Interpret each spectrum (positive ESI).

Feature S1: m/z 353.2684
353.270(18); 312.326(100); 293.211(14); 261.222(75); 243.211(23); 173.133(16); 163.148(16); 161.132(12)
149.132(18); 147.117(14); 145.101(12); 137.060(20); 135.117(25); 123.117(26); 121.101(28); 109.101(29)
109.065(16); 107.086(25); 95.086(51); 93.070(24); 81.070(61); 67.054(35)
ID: Composition C21H37O4+; not identified further. Class: Fatty Acyls. (p = 1.00). RT 562 s.
Peak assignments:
67.054 C5H7+
81.070 C6H9+
93.070 C7H9+
95.086 C7H11+
107.086 C8H11+
109.065 C7H9O+
109.101 C8H13+
123.117 C9H15+
135.117 C10H15+
137.060 C8H9O2+
145.101 C11H13+
147.117 C11H15+
149.132 C11H17+
161.132 C12H17+
163.148 C12H19+
173.133 C13H17+
243.211 C18H27+
261.222 C18H29O+ (loss of C3H8O3)
293.211 C18H29O3+ (loss of C3H8O)
353.270 precursor

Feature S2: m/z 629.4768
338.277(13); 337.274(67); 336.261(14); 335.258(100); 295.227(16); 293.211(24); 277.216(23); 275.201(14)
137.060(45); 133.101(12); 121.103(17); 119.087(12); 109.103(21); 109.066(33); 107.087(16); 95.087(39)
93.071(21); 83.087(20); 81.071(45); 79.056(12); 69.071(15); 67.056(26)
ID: Ion formula probably C39H65O6+. This ion alone may not settle the call. (p = 0.69). RT 563 s.
Peak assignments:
137.060 C8H9O2+
275.201 C18H27O2+
277.216 C18H29O2+
293.211 C18H29O3+
295.227 C18H31O3+
335.258 C21H35O3+
337.274 C21H37O3+

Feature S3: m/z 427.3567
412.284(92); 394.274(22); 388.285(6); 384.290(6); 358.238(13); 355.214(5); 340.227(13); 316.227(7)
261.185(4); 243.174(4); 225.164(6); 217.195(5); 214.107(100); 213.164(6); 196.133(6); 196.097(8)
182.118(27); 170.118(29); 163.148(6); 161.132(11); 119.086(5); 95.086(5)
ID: Composition C29H47O2+; not identified further. This scan alone may not settle the call. Some main peaks are unassigned, so the spectrum may be mixed. RT 568 s.

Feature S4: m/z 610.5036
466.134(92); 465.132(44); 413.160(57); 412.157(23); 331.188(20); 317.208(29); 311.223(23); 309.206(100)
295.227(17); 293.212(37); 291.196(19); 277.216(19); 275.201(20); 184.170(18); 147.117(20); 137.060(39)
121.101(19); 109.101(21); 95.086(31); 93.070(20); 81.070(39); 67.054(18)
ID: Ion formula probably C36H68NO6+. (p = 0.78). RT 560 s.
Peak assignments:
67.054 C5H7+
81.070 C6H9+
93.070 C7H9+
95.086 C7H11+
109.101 C8H13+
137.060 C8H9O2+
147.117 C11H15+
184.170 C11H22NO+
275.201 C18H27O2+
277.216 C18H29O2+
291.196 C18H27O3+
293.212 C18H29O3+
295.227 C18H31O3+
309.206 C18H29O4+
311.223 C21H29NO+•

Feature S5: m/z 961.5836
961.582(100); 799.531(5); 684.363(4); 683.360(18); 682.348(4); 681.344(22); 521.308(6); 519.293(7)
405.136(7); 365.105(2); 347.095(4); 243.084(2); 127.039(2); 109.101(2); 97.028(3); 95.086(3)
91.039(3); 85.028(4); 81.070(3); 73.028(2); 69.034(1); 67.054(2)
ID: Ion formula probably C48H85N2O17+. This ion alone may not settle the call. (p = 0.64). RT 565 s.
Peak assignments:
67.054 C5H7+
69.034 C4H5O+
73.028 C3H5O2+
81.070 C6H9+
85.028 C4H5O2+
91.039 C3H7O3+
95.086 C7H11+
97.028 C5H5O2+
109.101 C8H13+
127.039 C6H7O3+
519.293 C24H43N2O10+
681.344 C30H53N2O15+
683.360 C30H55N2O15+
799.531 C42H75N2O12+
961.582 precursor

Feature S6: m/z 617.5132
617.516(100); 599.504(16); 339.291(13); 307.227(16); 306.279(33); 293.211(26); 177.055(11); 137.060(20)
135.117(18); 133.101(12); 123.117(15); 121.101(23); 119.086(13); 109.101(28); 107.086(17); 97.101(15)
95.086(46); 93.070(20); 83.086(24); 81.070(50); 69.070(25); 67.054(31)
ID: Ion formula probably C39H69O5+. (p = 0.70). RT 559 s.
Peak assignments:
67.054 C5H7+
69.070 C5H9+
81.070 C6H9+
83.086 C6H11+
93.070 C7H9+
95.086 C7H11+
97.101 C7H13+
107.086 C8H11+
109.101 C8H13+
119.086 C9H11+
123.117 C9H15+
135.117 C10H15+
137.060 C8H9O2+
177.055 C10H9O3+
293.211 C18H29O3+
307.227 C19H31O3+
599.504 C39H67O4+ (loss of H2O)
617.516 precursor

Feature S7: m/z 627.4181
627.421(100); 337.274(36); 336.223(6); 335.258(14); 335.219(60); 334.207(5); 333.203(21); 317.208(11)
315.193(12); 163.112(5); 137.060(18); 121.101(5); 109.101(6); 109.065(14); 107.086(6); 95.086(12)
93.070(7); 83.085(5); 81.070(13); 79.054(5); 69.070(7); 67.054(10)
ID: By mass alone: 163.112 C11H15O+, 109.101 C8H13+, 109.065 C7H9O+, 107.086 C8H11+, 95.086 C7H11+, 93.070 C7H9+, 83.085 C6H11+, 81.070 C6H9+, 79.054 C6H7+, 69.070 C5H9+, 67.054 C5H7+. RT 558 s.

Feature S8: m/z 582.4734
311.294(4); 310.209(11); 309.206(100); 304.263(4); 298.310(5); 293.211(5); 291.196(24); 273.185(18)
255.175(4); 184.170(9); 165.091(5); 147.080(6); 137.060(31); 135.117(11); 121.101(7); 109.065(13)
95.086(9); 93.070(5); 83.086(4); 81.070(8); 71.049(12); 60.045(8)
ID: Ion formula probably C34H64NO6+. (p = 0.61). RT 561 s.
Peak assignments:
71.049 C4H7O+
81.070 C6H9+
93.070 C7H9+
95.086 C7H11+
109.065 C7H9O+
135.117 C10H15+
137.060 C8H9O2+
147.080 C10H11O+
165.091 C10H13O2+
184.170 C11H22NO+
255.175 C18H23O+
273.185 C18H25O2+
291.196 C18H27O3+
293.211 C18H29O3+
298.310 C19H40NO+
304.263 C20H34NO+
309.206 C18H29O4+
311.294 C20H39O2+

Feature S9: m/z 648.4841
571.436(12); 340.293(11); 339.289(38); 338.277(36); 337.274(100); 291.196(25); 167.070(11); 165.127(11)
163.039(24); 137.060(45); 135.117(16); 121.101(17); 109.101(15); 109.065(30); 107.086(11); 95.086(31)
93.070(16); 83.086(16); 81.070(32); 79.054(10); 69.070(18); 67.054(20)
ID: Ion formula probably C38H66NO7+. (p = 0.57). RT 568 s.
Peak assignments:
67.054 C5H7+
69.070 C5H9+
79.054 C6H7+
81.070 C6H9+
83.086 C6H11+
93.070 C7H9+
95.086 C7H11+
107.086 C8H11+
109.065 C7H9O+
109.101 C8H13+
135.117 C10H15+
137.060 C8H9O2+
163.039 C9H7O3+
165.127 C11H17O+
167.070 C9H11O3+
291.196 C18H27O3+
337.274 C21H37O3+
339.289 C21H39O3+
571.436 C36H59O5+ (loss of C2H7NO2)

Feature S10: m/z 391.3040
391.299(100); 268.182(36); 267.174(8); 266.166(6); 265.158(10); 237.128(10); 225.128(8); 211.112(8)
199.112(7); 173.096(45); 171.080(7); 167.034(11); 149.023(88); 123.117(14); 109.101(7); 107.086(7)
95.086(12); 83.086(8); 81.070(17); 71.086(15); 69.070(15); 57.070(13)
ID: By mass alone: 123.117 C9H15+, 109.101 C8H13+, 107.086 C8H11+, 95.086 C7H11+, 83.086 C6H11+, 81.070 C6H9+, 71.086 C5H11+, 69.070 C5H9+, 57.070 C4H9+. RT 564 s.

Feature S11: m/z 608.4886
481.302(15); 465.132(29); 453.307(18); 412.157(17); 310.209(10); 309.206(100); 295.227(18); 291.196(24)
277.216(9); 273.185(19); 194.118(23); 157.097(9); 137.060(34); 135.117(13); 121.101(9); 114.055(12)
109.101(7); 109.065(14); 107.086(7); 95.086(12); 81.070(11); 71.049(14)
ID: Ion formula probably C36H66NO6+. (p = 0.83). RT 564 s.
Peak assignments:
71.049 C4H7O+
81.070 C6H9+
95.086 C7H11+
107.086 C8H11+
109.065 C7H9O+
109.101 C8H13+
114.055 C5H8NO2+
135.117 C10H15+
137.060 C8H9O2+
194.118 C11H16NO2+
273.185 C18H25O2+
277.216 C18H29O2+
291.196 C18H27O3+
295.227 C18H31O3+
309.206 C18H29O4+
453.307 C25H43NO6+•

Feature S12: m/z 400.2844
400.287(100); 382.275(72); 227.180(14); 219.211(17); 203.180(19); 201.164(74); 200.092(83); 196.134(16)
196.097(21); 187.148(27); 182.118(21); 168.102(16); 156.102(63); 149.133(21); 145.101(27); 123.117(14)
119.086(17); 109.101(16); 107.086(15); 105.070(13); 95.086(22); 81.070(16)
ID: Likely formula C25H37NO3 ([M+H]+, ion C25H38NO3+). (p = 0.92). RT 564 s.
Peak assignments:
81.070 C6H9+
95.086 C7H11+
105.070 C8H9+
107.086 C8H11+
109.101 C8H13+
119.086 C9H11+
123.117 C9H15+
145.101 C11H13+
149.133 C11H17+
156.102 C8H14NO2+
168.102 C9H14NO2+
182.118 C10H16NO2+
187.148 C14H19+
196.097 C10H14NO3+
196.134 C11H18NO2+
201.164 C15H21+
203.180 C15H23+
219.211 C16H27+
227.180 C17H23+
382.275 C25H36NO2+ (loss of H2O)
400.287 precursor
Possible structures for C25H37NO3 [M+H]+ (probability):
CC=C(C)C1C(C)=CC2CCCC(C)C2C1C(=O)C1=C(O)C(C(C)C)N(C)C1=O, p=0.42
CC=C(C)C1C(C)=CC2CCCC(C)C2C1C(O)=C1C(=O)NC(C(C)CC)C1=O (in silico), p=0.04
other, p=0.54

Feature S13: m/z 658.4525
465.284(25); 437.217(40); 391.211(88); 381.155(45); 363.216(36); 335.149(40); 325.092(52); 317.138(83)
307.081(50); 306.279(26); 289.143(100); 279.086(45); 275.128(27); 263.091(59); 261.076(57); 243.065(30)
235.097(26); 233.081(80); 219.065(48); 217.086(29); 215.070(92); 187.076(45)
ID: Not annotated. RT 558 s.

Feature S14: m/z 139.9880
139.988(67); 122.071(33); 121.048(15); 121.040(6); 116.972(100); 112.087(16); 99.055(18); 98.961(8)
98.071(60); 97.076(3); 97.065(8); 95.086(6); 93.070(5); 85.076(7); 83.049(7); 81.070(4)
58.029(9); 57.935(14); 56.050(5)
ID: Unassigned. RT 559 s.

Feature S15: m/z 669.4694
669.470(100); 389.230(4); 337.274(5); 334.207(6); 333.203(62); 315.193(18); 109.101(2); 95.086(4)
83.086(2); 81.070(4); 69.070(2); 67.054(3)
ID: Ion formula probably C39H66NaO7+. This ion alone may not settle the call. (p = 0.62). RT 567 s.
Peak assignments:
67.054 C5H7+
81.070 C6H9+
95.086 C7H11+
315.193 C18H28NaO3+
333.203 C18H30NaO4+
337.274 C21H37O3+
389.230 C21H34NaO5+
669.470 precursor

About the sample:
Organism: Alternaria
Mass spectrometer: Q Exactive
Study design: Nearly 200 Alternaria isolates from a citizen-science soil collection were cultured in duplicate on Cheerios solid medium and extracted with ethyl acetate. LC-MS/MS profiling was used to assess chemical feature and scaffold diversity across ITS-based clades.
Material: fungal culture extract
Time: 3 weeks
Method: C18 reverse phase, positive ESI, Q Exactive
Extract: ethyl acetate
Title: Chemical and Genetic Fungal Diversity
Tags: LCMS, ALTERNARIA
MassIVE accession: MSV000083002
